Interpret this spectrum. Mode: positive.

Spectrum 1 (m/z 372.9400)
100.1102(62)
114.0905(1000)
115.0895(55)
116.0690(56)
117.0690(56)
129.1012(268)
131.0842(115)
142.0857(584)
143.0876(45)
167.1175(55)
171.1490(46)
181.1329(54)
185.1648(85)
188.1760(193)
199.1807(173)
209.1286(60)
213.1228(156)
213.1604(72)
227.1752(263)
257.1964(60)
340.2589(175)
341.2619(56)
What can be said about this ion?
Small ions: 116.0690 C5H10NO2+, 100.1102 C6H14N+. Formula: undetermined. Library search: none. Elutes at 334 s.

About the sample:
Source: Photorhabdus or Xenorhabdus
Acquired on: impact
Preparation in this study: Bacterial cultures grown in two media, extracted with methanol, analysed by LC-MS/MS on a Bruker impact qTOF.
Extract: methanol
Method: Bruker impact qTOF LC-MS/MS
Material: bacterial culture extract
Study: PhotoXeno Thai screen
